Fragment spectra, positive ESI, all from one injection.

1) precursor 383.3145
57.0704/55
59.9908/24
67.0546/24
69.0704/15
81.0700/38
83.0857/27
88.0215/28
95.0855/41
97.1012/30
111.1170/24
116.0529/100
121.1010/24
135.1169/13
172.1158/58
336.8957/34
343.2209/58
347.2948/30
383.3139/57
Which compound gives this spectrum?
Precursor loses 2 H2O to 347.2948. By mass alone: 135.1169 C10H15+, 121.1010 C9H13+, 111.1170 C8H15+, 97.1012 C7H13+, 95.0855 C7H11+, 83.0857 C6H11+, 81.0700 C6H9+, 69.0704 C5H9+, 67.0546 C5H7+, 57.0704 C4H9+. No formula scored well. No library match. Retention time: 7.3 min.

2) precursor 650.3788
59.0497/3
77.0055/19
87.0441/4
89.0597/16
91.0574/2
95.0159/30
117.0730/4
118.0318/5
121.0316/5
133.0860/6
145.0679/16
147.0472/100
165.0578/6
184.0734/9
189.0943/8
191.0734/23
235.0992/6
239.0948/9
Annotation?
By mass alone: 133.0860 C6H13O3+, 89.0597 C4H9O2+. Possible markers: 89.0597 (polyethylene glycol unit). No formula scored well. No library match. Retention time: 7.3 min.

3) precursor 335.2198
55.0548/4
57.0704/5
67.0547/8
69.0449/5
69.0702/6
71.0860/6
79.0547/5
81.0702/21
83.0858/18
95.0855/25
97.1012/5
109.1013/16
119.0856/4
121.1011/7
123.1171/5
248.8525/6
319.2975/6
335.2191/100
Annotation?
C18H32NaO4+; most likely C18H32O4 as [M+Na]+. No structure assigned. Retention time: 7.3 min.
Fragment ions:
55.0548 C4H7+
57.0704 C4H9+
67.0547 C5H7+
69.0702 C5H9+
71.0860 C5H11+
79.0547 C6H7+
81.0702 C6H9+
83.0858 C6H11+
95.0855 C7H11+
97.1012 C7H13+
109.1013 C8H13+
119.0856 C9H11+
121.1011 C9H13+
123.1171 C9H15+
335.2191 C18H32NaO4+ precursor

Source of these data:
Species: Mus musculus
Acquired on: Q Exactive
Health: healthy
Method: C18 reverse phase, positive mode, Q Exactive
Treatment: control (no sleep deprivation)
Extract: methanol-water (4:1)
Strain: C57BL/6N
Material: serum
Project: ONR Primary - plasma
Accession: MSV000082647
